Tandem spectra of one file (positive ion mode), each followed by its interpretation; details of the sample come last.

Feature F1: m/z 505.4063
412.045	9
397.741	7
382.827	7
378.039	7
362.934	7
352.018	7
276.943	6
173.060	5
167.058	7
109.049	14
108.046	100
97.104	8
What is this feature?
By mass alone: 167.058 C6H7N4O2+, 108.046 C6H6NO+. No formula scored well. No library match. Retention time: 50.2 min.

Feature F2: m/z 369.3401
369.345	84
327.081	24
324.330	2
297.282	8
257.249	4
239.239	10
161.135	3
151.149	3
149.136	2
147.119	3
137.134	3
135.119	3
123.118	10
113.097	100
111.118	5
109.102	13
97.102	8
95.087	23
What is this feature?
By mass alone: 123.118 C9H15+, 113.097 C7H13O+, 109.102 C8H13+, 97.102 C7H13+, 95.087 C7H11+. No formula scored well. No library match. Retention time: 53.5 min.

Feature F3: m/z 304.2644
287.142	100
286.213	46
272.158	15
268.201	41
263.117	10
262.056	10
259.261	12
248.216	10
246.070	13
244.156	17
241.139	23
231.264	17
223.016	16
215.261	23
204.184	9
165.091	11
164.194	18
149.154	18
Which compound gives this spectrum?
Best ion formula, uncertain: C20H34NO+. Some main peaks are unassigned, so the spectrum may be mixed. Retention time: 54.2 min.

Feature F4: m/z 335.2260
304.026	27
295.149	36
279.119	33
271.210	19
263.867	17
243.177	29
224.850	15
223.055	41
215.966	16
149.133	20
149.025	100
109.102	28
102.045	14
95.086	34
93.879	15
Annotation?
By mass alone: 109.102 C8H13+, 95.086 C7H11+. No formula scored well. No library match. Retention time: 49.7 min.

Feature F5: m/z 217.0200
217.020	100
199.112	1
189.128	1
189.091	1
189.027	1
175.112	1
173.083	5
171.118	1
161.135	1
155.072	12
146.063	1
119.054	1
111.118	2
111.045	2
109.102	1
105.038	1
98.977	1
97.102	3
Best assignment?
No formula scored well. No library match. Retention time: 52.7 min.

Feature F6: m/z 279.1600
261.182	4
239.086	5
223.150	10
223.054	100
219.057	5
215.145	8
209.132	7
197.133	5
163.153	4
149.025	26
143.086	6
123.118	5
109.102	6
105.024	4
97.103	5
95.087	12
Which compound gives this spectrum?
Ion C16H23O4+, likely [M+H]+ of C16H22O4; structure open. Retention time: 51.7 min.

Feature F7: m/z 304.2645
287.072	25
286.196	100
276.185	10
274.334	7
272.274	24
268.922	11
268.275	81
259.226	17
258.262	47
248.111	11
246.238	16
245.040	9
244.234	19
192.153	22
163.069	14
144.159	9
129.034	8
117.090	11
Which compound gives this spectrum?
Best ion formula, uncertain: C20H34NO+. A better scan would help confirm this. Some main peaks are unassigned, so the spectrum may be mixed. Retention time: 49.9 min.

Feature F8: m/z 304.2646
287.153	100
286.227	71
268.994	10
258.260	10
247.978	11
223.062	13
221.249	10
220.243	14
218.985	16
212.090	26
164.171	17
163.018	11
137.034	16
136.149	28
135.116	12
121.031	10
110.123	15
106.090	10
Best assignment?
The ion is C20H34NO+. A better scan would help confirm this. Some main peaks are unassigned, so the spectrum may be mixed. Retention time: 52.8 min.

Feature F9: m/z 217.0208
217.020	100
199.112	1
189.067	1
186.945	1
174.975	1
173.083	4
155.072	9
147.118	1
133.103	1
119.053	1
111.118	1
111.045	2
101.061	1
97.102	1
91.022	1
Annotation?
Precursor loses C3H6 to 174.975. No formula scored well. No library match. Retention time: 54.0 min.

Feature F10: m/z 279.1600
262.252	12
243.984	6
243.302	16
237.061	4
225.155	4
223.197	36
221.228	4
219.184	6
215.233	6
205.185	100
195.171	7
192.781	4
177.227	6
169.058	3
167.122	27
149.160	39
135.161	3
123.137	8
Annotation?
The ion is C16H23O4+. A better scan would help confirm this. Some main peaks are unassigned, so the spectrum may be mixed. Retention time: 50.6 min.

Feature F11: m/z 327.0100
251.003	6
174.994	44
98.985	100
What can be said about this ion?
Best ion formula, uncertain: C9H19Cl3O4P+. Estimated probability 0.80. Retention time: 54.2 min.
Ranked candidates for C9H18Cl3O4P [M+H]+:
39% Tris(2-chloropropyl) phosphate, CC(Cl)COP(=O)(OCC(C)Cl)OCC(C)Cl
17% Tris(1-chloro-2-propyl)phosphate, CC(CCl)OP(=O)(OC(C)CCl)OC(C)CCl
6% bis(1-chloropropan-2-yl) 2-chloropropyl phosphate, CC(Cl)COP(=O)(OC(C)CCl)OC(C)CCl
4% 1-chloropropan-2-yl bis(2-chloropropyl) phosphate, CC(Cl)COP(=O)(OCC(C)Cl)OC(C)CCl
4% Tris(3-chloropropyl) phosphate, O=P(OCCCCl)(OCCCCl)OCCCCl
30% other

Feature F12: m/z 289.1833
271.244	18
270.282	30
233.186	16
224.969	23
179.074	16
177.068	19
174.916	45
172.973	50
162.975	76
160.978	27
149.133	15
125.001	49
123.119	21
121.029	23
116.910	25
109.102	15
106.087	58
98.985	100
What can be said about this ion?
By mass alone: 109.102 C8H13+. No formula scored well. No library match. Retention time: 55.3 min.

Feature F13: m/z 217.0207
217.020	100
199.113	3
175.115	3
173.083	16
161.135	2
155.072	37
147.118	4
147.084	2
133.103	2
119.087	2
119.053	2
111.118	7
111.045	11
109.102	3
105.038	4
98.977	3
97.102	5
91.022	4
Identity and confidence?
No formula scored well. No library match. Retention time: 48.9 min.

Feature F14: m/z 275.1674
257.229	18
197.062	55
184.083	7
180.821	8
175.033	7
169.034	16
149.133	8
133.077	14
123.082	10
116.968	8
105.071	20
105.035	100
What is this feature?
No formula scored well. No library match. Retention time: 55.1 min.

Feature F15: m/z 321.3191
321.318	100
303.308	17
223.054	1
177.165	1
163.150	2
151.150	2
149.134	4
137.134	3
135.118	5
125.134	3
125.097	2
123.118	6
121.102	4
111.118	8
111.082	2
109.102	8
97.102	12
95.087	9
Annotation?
By mass alone: 121.102 C9H13+, 111.118 C8H15+, 111.082 C7H11O+, 109.102 C8H13+, 97.102 C7H13+, 95.087 C7H11+. No formula scored well. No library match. Retention time: 51.9 min.

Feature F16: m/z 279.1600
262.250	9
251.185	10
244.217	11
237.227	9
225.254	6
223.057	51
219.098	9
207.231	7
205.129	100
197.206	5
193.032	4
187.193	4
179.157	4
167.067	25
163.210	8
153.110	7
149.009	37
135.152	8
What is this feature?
The ion is C16H23O4+. A better scan would help confirm this. Some main peaks are unassigned, so the spectrum may be mixed. Retention time: 54.5 min.

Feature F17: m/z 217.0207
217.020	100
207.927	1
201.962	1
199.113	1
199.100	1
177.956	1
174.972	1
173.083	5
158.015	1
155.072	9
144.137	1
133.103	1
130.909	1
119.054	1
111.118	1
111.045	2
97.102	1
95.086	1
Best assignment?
No formula scored well. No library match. Retention time: 51.1 min.

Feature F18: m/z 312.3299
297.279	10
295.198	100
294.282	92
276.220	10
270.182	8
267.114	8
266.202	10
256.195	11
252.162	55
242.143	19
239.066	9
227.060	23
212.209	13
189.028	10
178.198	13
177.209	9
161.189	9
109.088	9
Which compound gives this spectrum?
No formula scored well. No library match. Retention time: 50.1 min.

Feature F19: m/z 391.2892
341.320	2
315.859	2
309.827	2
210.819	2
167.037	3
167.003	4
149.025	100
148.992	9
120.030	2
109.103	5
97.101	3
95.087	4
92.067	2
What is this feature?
Ranked ion formulas (unconfirmed): C21H43O4S+ 0.27. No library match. Retention time: 54.7 min.

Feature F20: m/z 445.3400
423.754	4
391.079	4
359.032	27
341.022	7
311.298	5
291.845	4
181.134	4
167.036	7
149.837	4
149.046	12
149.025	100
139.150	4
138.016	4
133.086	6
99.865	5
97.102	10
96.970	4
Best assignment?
By mass alone: 149.046 C5H9O5+, 97.102 C7H13+. No formula scored well. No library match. Retention time: 55.1 min.

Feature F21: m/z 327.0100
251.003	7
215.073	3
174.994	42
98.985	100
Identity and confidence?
Best ion formula, uncertain: C9H19Cl3O4P+. Estimated probability 0.80. Retention time: 49.1 min.
Ranked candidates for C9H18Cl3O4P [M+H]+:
39% Tris(2-chloropropyl) phosphate, CC(Cl)COP(=O)(OCC(C)Cl)OCC(C)Cl
17% Tris(1-chloro-2-propyl)phosphate, CC(CCl)OP(=O)(OC(C)CCl)OC(C)CCl
6% bis(1-chloropropan-2-yl) 2-chloropropyl phosphate, CC(Cl)COP(=O)(OC(C)CCl)OC(C)CCl
4% 1-chloropropan-2-yl bis(2-chloropropyl) phosphate, CC(Cl)COP(=O)(OCC(C)Cl)OC(C)CCl
4% Tris(3-chloropropyl) phosphate, O=P(OCCCCl)(OCCCCl)OCCCCl
30% other

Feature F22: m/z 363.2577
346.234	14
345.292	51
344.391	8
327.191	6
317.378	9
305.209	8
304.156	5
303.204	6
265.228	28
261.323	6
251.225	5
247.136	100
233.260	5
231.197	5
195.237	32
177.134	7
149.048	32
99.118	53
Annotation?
Precursor loses NH3 to 346.234. By mass alone: 99.118 C7H15+. No formula scored well. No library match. Retention time: 50.5 min.

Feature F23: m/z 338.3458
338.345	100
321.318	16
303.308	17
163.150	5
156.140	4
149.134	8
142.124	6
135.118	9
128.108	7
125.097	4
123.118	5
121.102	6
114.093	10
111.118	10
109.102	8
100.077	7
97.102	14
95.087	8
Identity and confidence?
By mass alone: 135.118 C10H15+, 128.108 C7H14NO+, 125.097 C8H13O+, 123.118 C9H15+, 121.102 C9H13+, 114.093 C6H12NO+, 111.118 C8H15+, 109.102 C8H13+, 100.077 C5H10NO+, 97.102 C7H13+, 95.087 C7H11+. No formula scored well. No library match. Retention time: 54.7 min.

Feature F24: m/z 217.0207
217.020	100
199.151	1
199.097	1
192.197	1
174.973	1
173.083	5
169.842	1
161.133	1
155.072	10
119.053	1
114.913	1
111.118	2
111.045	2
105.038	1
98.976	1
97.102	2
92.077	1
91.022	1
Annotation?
No formula scored well. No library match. Retention time: 50.0 min.

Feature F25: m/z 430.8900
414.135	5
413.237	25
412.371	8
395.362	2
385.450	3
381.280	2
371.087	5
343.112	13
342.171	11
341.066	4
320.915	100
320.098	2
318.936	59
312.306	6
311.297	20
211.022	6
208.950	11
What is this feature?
Reads as inorganic or metal-containing ion. A better scan would help confirm this. Estimated probability 0.78. Retention time: 50.9 min.

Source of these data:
Sample origin: Mus musculus
MS platform: LTQ Orbitrap Velos
Preparation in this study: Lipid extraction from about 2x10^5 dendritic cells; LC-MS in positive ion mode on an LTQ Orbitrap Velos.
Treatment: West Nile virus wild type (WNV-NY)
Method: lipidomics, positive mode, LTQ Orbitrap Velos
Material: dendritic cells
Time: 8 h
Data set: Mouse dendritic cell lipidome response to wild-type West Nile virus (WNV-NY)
